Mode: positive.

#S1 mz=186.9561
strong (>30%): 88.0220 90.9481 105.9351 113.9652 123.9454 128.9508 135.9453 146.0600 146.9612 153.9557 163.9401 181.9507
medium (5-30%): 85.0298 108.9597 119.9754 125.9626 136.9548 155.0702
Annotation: Likely inorganic or metal-containing ion. It comes off at 1.4 min.

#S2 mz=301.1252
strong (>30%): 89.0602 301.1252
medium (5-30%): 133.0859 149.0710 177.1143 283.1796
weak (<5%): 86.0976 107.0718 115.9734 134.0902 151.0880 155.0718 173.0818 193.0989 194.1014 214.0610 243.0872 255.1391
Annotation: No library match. Formula: undetermined. Fragments with one fitting formula: 89.0602 C4H9O2+. Often a marker: 89.0602 (polyethylene glycol unit); isomers are possible. It comes off at 1.3 min.

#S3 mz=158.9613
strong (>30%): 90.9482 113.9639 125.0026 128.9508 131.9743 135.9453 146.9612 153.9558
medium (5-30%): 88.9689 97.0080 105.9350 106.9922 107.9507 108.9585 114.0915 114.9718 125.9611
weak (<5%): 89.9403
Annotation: Likely inorganic or metal-containing ion. It comes off at 1.3 min.

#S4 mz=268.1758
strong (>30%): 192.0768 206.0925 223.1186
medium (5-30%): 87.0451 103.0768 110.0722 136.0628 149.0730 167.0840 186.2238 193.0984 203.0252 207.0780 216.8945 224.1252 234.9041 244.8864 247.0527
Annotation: Ion formula probably C11H26NO6+. Much of the strong signal is not assigned to this ion. It comes off at 1.3 min.

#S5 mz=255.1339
strong (>30%): 149.0708 [C8H9N2O+] 193.0972 [C10H13N2O2+ loss of C2H6O2]
medium (5-30%): 89.0602 [C4H9O2+] 107.0718 140.0699 [C7H10NO2+] 150.0748 167.0837
weak (<5%): 103.0768 121.0763 [C7H9N2+] 124.0772 192.0862 194.1007 209.1411 213.9257
Annotation: Tentatively Cc1ccc(NC(=O)OCCOCCO)cc1N or a related isomer (C12H18N2O4, [M+H]+). Class: Benzene and substituted derivatives. It comes off at 1.4 min.
Ranked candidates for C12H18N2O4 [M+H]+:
Cc1ccc(NC(=O)OCCOCCO)cc1N (0.39)
Cc1ccc(N)cc1NC(=O)OCCOCCO (0.21)
Cc1c(N)cccc1NC(=O)OCCOCCO (0.15)
none of these (0.25)

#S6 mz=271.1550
strong (>30%): 123.0918 [C7H11N2+]
medium (5-30%): 108.0697 124.0953 149.0730 156.1749
weak (<5%): 106.0654 [C7H8N+] 137.0723 192.9136 210.9247 248.9042
Annotation: Ion formula probably C15H19N4O+. It comes off at 1.5 min.
Ranked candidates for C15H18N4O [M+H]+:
1,3-bis(5-amino-2-methylphenyl)urea, Cc1ccc(N)cc1NC(=O)Nc1cc(N)ccc1C (0.23)
1,3-bis(3-amino-4-methylphenyl)urea, Cc1ccc(NC(=O)Nc2ccc(C)c(N)c2)cc1N (0.07)
none of these (0.70)

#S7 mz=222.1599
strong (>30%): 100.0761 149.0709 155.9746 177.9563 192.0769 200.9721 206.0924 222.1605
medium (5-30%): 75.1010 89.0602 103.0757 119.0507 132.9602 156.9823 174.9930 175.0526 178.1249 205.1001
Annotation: C12H20N3O+; most likely C12H19N3O as [M+H]+. No structure assigned. Much of the strong signal is not assigned to this ion. It comes off at 1.2 min.

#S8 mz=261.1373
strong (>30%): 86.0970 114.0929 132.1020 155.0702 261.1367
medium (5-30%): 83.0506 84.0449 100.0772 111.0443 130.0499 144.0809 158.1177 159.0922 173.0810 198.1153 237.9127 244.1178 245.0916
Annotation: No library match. Formula: undetermined. Fragments with one fitting formula: 159.0922 C10H11N2+, 158.1177 C8H16NO2+, 144.0809 C10H10N+, 132.1020 C6H14NO2+, 111.0443 C6H7O2+, 86.0970 C5H12N+, 84.0449 C4H6NO+. Often a marker: 159.0922 (tryptophan immonium), 86.0970 (leucine or isoleucine immonium), 84.0449 (glutamate or glutamine fragment); isomers are possible. It comes off at 1.2 min.

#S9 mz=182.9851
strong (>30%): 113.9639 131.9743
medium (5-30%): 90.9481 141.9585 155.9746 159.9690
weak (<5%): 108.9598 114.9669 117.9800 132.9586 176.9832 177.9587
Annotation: Likely inorganic or metal-containing ion. It comes off at 1.6 min.

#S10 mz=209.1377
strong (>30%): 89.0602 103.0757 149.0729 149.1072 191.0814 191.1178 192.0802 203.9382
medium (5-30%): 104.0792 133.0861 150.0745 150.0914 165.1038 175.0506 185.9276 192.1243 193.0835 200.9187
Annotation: [M+H]+ of C9H20O5, probably COCCOCCOCCOCCO. Much of the strong signal is not assigned to this ion. It comes off at 1.2 min.

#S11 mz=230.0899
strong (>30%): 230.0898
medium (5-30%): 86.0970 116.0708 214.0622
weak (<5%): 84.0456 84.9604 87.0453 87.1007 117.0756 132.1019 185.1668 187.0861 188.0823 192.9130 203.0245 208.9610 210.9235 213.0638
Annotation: Ion formula probably C10H13N3NaO2+. This ion alone may not settle the call. It comes off at 1.2 min.

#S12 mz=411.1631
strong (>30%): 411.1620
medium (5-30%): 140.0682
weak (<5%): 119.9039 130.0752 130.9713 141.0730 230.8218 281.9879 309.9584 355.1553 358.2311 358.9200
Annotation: Composition C18H28NaO9+; not identified further. This ion alone may not settle the call. It comes off at 1.6 min.

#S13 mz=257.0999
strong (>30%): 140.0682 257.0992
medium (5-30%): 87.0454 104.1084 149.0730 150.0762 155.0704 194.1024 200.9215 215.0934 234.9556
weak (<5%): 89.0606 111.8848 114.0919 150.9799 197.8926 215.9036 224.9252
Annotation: Composition C10H18NaO6+; not identified further. This ion alone may not settle the call. It comes off at 1.3 min.

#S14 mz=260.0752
strong (>30%): 155.0702 173.0808 [C7H10N4Na+ loss of C2HNO3] 244.0718 260.0753 [C9H11N5NaO3+ (precursor)]
medium (5-30%): 83.0496 [C5H7O+] 87.0455 111.0443 [C6H7O2+] 114.0916 127.0765 129.0562 149.0257 174.0641 [C7H9N3NaO+ loss of C2H2N2O2] 188.0704 [C9H8N4O+•] 200.0460 217.0697 [C8H10N4NaO2+ loss of HNCO] 217.1100 237.9121 243.0483 [C9H8N4NaO3+ loss of NH3]
Annotation: C9H11N5NaO3+; most likely C9H11N5O3 as [M+Na]+. No structure assigned. A better scan would help confirm this. It comes off at 1.6 min.

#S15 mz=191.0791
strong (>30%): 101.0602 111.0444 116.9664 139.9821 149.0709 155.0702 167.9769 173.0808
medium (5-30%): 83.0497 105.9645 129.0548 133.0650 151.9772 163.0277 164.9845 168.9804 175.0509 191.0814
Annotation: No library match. Formula: undetermined. Fragments with one fitting formula: 129.0548 C6H9O3+, 111.0444 C6H7O2+, 101.0602 C5H9O2+, 83.0497 C5H7O+. It comes off at 1.3 min.

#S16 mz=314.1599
strong (>30%): 123.0918 [C7H11N2+]
medium (5-30%): 102.0917 [C5H12NO+] 123.1183 124.0952 149.0708 [C8H9N2O+] 166.0973 [C8H12N3O+] 314.1604 [C16H20N5O2+ (precursor)]
weak (<5%): 89.0602 103.0393 106.0654 [C7H8N+] 108.0685 150.0746 167.1176 192.0765 193.0997 271.1550 [C15H19N4O+ loss of HNCO]
Annotation: Ion formula probably C16H20N5O2+. This ion alone may not settle the call. It comes off at 1.6 min.

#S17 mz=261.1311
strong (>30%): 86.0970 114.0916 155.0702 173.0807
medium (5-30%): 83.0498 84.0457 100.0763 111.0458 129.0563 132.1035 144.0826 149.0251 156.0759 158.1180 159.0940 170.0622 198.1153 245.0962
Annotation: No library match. Formula: undetermined. Fragments with one fitting formula: 158.1180 C8H16NO2+, 114.0916 C6H12NO+, 100.0763 C5H10NO+, 86.0970 C5H12N+, 83.0498 C5H7O+. Often a marker: 86.0970 (leucine or isoleucine immonium); isomers are possible. It comes off at 1.2 min.

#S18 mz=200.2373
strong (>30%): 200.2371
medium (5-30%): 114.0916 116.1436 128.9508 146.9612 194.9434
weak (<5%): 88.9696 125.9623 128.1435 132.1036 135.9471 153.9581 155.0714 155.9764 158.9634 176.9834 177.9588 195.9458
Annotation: Ion formula probably C13H30N+. A better scan would help confirm this. It comes off at 1.6 min.

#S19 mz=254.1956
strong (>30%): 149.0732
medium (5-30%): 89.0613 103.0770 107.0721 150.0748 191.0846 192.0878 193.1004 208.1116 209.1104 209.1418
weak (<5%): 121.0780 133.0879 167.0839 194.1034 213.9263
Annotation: Ion formula probably C11H28NO5+. A better scan would help confirm this. Much of the strong signal is not assigned to this ion. It comes off at 1.2 min.

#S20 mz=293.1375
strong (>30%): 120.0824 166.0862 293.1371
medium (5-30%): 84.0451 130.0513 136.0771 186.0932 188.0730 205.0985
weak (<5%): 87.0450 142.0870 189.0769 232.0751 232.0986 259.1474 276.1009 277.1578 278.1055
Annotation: Ion formula probably C15H18N4NaO+. This ion alone may not settle the call. It comes off at 1.6 min.

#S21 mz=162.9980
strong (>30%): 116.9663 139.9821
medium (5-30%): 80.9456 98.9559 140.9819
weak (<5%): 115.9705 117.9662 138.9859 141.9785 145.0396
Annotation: Likely inorganic or metal-containing ion. It comes off at 1.5 min.

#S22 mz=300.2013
strong (>30%): 89.0602 [C4H9O2+ (piece *CCOCCO)] 133.0859 283.1747 [C12H27O7+ loss of NH3]
medium (5-30%): 151.0882 177.1124 214.0618 243.0848 284.1834
weak (<5%): 84.9614 90.0641 107.0715 116.0720 123.0928 134.0905 149.0724 193.0991 239.1513 283.1462
Annotation: [M+NH4]+ of C12H26O7, probably Hexaethylene glycol, OCCOCCOCCOCCOCCOCCO. A better scan would help confirm this. It comes off at 1.5 min.
Ranked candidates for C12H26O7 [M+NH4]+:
Hexaethylene glycol, OCCOCCOCCOCCOCCOCCO (0.74)
none of these (0.26)

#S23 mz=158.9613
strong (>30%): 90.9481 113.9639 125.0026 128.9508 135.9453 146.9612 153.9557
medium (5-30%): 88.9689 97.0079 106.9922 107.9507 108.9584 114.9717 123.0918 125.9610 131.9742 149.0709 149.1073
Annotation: Likely inorganic or metal-containing ion. It comes off at 1.6 min.

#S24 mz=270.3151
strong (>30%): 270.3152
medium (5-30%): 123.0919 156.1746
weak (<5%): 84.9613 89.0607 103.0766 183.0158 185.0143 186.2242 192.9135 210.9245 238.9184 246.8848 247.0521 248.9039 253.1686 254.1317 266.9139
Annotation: Ion formula probably C18H40N+. A better scan would help confirm this. It comes off at 1.4 min.

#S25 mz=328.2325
strong (>30%): 89.0602 [C4H9O2+] 133.0861 283.1748 [C12H27O7+ loss of C2H7N]
medium (5-30%): 86.0974 87.0452 [C4H7O2+] 177.1142 [C11H15NO+•] 195.1259 284.1838 306.8958 328.2359 [C14H34NO7+ (precursor)]
weak (<5%): 103.0764 [C5H11O2+] 108.0355 123.9791 137.0723 267.2917 283.1173
Annotation: Ion formula probably C14H34NO7+. Class: Organooxygen compounds. It comes off at 1.6 min.

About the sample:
Organism: Homo sapiens
Instrument: Q Exactive
Study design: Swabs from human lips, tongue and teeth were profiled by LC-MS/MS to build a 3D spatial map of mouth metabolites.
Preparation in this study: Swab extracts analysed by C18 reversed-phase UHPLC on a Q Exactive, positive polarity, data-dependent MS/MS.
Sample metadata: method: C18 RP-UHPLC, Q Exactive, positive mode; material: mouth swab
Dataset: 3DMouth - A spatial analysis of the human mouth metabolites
Tags: Human, Swab, Mouth, Teeth
